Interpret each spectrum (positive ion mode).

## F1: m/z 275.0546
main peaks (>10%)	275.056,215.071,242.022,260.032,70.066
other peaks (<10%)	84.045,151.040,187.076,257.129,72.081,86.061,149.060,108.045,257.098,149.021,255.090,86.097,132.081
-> Probably not a sample metabolite as such: calcium adduct ion, CaC8H15N2O6+. tR 8.5 min.

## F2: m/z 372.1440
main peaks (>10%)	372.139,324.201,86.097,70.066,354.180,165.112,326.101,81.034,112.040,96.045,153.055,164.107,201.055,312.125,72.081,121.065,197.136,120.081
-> Precursor loses C2H4O2 to 312.125. Fragments with one fitting formula: 164.107 C10H14NO+, 153.055 C8H9O3+, 121.065 C8H9O+, 120.081 C8H10N+, 112.040 C5H6NO2+, 96.045 C5H6NO+, 86.097 C5H12N+, 81.034 C5H5O+, 72.081 C4H10N+. Formula: undetermined. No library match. tR 8.5 min.

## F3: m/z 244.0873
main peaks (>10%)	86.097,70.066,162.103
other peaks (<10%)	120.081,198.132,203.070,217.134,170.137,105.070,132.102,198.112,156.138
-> Fragments with one fitting formula: 105.070 C8H9+, 86.097 C5H12N+, 70.066 C4H8N+. Formula: undetermined. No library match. tR 8.5 min.

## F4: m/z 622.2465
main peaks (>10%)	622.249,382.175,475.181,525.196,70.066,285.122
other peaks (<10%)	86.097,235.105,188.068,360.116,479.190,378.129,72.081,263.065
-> Fragments with one fitting formula: 86.097 C5H12N+, 70.066 C4H8N+. Formula: undetermined. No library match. tR 8.5 min.

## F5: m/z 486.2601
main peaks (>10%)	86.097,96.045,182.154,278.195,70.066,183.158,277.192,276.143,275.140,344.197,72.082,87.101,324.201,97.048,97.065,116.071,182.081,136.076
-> Best ion formula, uncertain: C26H36N3O6+. This ion alone may not settle the call. tR 8.5 min.
Peaks:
  344.197 C19H26N3O3+
  277.192 C16H25N2O2+
  275.140 C15H19N2O3+
  182.154 C11H20NO+
  182.081 C9H12NO3+
  136.076 C8H10NO+
  116.071 C5H10NO2+
  97.065 C6H9O+
  96.045 C5H6NO+
  86.097 C5H12N+
  72.082 C4H10N+
  70.066 C4H8N+

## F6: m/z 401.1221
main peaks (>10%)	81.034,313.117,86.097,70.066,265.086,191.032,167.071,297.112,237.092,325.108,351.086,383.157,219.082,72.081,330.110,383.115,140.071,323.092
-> Precursor loses H2O to 383.115. Fragments with one fitting formula: 140.071 C7H10NO2+, 86.097 C5H12N+, 81.034 C5H5O+, 72.081 C4H10N+, 70.066 C4H8N+. Formula: undetermined. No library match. tR 8.5 min.

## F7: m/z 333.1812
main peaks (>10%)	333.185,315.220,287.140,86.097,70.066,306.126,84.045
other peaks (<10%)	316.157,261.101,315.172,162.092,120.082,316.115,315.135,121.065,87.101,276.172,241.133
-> Precursor loses NH3 to 316.157, H2O to 315.172, C2H6O to 287.140. Fragments with one fitting formula: 121.065 C8H9O+, 120.082 C8H10N+, 86.097 C5H12N+, 84.045 C4H6NO+, 70.066 C4H8N+. Formula: undetermined. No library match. tR 8.5 min.

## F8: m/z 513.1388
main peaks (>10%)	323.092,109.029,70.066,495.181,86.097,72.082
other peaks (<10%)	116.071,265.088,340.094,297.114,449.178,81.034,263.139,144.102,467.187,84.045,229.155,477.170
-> Fragments with one fitting formula: 116.071 C5H10NO2+, 109.029 C6H5O2+, 86.097 C5H12N+, 84.045 C4H6NO+, 81.034 C5H5O+, 72.082 C4H10N+, 70.066 C4H8N+. Formula: undetermined. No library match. tR 8.5 min.

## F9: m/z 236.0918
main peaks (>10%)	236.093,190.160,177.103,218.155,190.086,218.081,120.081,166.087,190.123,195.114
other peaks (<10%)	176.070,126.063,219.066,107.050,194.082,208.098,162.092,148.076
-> Best ion formula, uncertain: C12H14NO4+. tR 8.5 min.

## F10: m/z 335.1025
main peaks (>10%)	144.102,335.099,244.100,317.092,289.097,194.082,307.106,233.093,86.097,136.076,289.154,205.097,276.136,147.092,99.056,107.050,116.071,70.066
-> Precursor loses CH2O2 to 289.097. Fragments with one fitting formula: 147.092 C9H11N2+, 144.102 C7H14NO2+, 136.076 C8H10NO+, 116.071 C5H10NO2+, 107.050 C7H7O+, 99.056 C4H7N2O+, 86.097 C5H12N+, 70.066 C4H8N+. Formula: undetermined. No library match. tR 8.5 min.

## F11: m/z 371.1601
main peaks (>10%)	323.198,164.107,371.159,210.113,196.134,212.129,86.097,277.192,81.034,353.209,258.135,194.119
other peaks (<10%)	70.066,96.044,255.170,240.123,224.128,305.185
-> Fragments with one fitting formula: 164.107 C10H14NO+, 96.044 C5H6NO+, 86.097 C5H12N+, 81.034 C5H5O+. Formula: undetermined. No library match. tR 8.6 min.

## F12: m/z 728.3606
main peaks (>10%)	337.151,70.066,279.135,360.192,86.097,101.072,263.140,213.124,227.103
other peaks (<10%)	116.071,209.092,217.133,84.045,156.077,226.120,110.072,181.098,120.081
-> Fragments with one fitting formula: 120.081 C8H10N+, 116.071 C5H10NO2+, 110.072 C5H8N3+, 101.072 C4H9N2O+, 86.097 C5H12N+, 84.045 C4H6NO+, 70.066 C4H8N+. Formula: undetermined. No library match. tR 8.6 min.

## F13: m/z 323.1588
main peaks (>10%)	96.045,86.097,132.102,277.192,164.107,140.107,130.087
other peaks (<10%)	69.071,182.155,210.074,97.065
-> Best ion formula, uncertain: C16H23N2O5+. This ion alone may not settle the call. tR 8.6 min.
Peaks:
  182.155 C11H20NO+
  164.107 C10H14NO+
  140.107 C8H14NO+
  132.102 C6H14NO2+
  130.087 C6H12NO2+
  97.065 C6H9O+
  96.045 C5H6NO+
  86.097 C5H12N+
  69.071 C5H9+

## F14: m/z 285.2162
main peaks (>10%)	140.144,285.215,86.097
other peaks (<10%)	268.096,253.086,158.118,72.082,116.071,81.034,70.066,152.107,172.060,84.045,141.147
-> Ranked ion formulas (unconfirmed): C15H29N2O3+ (46% of fragment height). If right, neutral C15H28N2O3, [M+H]+. Under C15H29N2O3+: main product ions: 158.118 C8H16NO2+, 140.144 C9H18N+, 116.071 C5H10NO2+, 86.097 C5H12N+, 84.045 C4H6NO+, 81.034 C5H5O+, 72.082 C4H10N+, 70.066 C4H8N+. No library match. tR 8.6 min.

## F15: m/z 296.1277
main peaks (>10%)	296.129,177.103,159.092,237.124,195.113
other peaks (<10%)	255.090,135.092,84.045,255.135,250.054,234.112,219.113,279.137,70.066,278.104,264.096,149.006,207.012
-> Fragments with one fitting formula: 159.092 C10H11N2+, 135.092 C8H11N2+, 84.045 C4H6NO+. Formula: undetermined. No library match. tR 8.6 min.

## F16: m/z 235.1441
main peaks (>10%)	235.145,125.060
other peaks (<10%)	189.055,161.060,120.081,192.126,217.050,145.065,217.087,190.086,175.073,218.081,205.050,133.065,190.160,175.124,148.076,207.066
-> Best ion formula, uncertain: C13H19N2O2+. The call may need more than this one scan. tR 8.6 min.
Peaks:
  235.145 C13H19N2O2+ (precursor)
  192.126 C11H16N2O+•
  175.124 C11H15N2+ loss of C2H4O2
  161.060 C10H9O2+ loss of C3H10N2
  148.076 C9H10NO+ loss of C4H9NO
  145.065 C10H9O+ loss of C3H10N2O
  133.065 C9H9O+
  125.060 C7H9O2+
  120.081 C8H10N+

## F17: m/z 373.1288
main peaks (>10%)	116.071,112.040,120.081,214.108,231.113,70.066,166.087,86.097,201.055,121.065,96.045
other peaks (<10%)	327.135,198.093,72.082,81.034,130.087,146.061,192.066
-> Fragments with one fitting formula: 130.087 C6H12NO2+, 121.065 C8H9O+, 120.081 C8H10N+, 116.071 C5H10NO2+, 112.040 C5H6NO2+, 96.045 C5H6NO+, 86.097 C5H12N+, 81.034 C5H5O+, 72.082 C4H10N+, 70.066 C4H8N+. Ranked ion formulas (unconfirmed): C21H17N4O3+ (87% of fragment height). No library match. tR 8.6 min.

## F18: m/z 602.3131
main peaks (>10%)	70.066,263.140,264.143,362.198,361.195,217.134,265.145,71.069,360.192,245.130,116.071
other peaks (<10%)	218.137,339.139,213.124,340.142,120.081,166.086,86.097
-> Fragments with one fitting formula: 116.071 C5H10NO2+, 70.066 C4H8N+. Formula: undetermined. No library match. tR 8.6 min.

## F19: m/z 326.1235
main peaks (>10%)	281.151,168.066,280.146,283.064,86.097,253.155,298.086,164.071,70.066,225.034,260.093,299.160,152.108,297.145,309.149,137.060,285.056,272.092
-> Best ion formula, uncertain: C15H20NO7+. A better scan would help confirm this. Some main peaks are unassigned, so the spectrum may be mixed. tR 8.6 min.

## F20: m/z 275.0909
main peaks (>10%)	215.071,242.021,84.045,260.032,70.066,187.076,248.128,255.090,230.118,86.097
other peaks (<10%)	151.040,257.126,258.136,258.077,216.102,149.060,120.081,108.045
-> Precursor loses C2H4O2 to 215.071. Fragments with one fitting formula: 120.081 C8H10N+, 108.045 C6H6NO+, 86.097 C5H12N+, 84.045 C4H6NO+, 70.066 C4H8N+. Formula: undetermined. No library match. tR 8.6 min.

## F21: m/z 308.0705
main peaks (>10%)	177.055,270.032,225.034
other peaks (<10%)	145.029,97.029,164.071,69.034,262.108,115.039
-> Probably not a sample metabolite as such: calcium adduct ion, CaC9H20N2O5S+. tR 8.6 min.

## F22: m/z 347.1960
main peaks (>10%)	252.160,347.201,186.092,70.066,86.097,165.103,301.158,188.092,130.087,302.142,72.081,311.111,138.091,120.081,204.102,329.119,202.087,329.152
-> Fragments with one fitting formula: 165.103 C9H13N2O+, 130.087 C6H12NO2+, 120.081 C8H10N+, 86.097 C5H12N+, 72.081 C4H10N+. Ranked ion formulas (unconfirmed): C19H27N2O4+ (63% of fragment height). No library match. tR 8.6 min.

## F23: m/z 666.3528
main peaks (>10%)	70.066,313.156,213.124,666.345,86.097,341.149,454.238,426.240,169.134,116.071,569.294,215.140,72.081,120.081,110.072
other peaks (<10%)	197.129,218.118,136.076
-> Fragments with one fitting formula: 169.134 C9H17N2O+, 136.076 C8H10NO+, 120.081 C8H10N+, 116.071 C5H10NO2+, 110.072 C5H8N3+, 86.097 C5H12N+, 72.081 C4H10N+. Formula: undetermined. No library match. tR 8.6 min.

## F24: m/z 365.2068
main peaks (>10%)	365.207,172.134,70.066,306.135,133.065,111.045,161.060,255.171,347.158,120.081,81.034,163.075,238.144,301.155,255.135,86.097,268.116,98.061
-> Ion C19H29N2O5+, likely [M+H]+ of C19H28N2O5; structure open. tR 8.6 min.
Peaks:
  365.207 C19H29N2O5+ (precursor)
  306.135 C16H20NO5+ loss of C3H9N
  301.155 C17H21N2O3+ loss of C2H8O2
  255.171 C13H23N2O3+
  255.135 C12H19N2O4+
  238.144 C13H20NO3+
  172.134 C9H18NO2+
  163.075 C10H11O2+
  161.060 C10H9O2+
  133.065 C9H9O+
  120.081 C8H10N+
  111.045 C6H7O2+
  98.061 C5H8NO+
  86.097 C5H12N+
  81.034 C5H5O+
  70.066 C4H8N+

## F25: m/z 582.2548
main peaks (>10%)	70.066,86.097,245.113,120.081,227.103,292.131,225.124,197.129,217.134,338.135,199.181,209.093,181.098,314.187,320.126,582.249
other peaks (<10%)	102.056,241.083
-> Fragments with one fitting formula: 120.081 C8H10N+, 102.056 C4H8NO2+, 86.097 C5H12N+, 70.066 C4H8N+. Formula: undetermined. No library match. tR 8.6 min.

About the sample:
Source given for the study: cereal vinegar sediment (food)
Mass spectrometer: Q Exactive HF-X
Study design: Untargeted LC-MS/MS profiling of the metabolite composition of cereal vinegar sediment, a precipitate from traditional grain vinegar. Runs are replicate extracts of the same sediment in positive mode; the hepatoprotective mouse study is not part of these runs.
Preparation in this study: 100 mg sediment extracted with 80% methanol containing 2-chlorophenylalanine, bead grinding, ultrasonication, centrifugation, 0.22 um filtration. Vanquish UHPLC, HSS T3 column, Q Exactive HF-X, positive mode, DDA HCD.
Sample: method: positive mode, HSS T3, Q Exactive HF-X; material: cereal vinegar sediment; extract: 80% methanol
Title: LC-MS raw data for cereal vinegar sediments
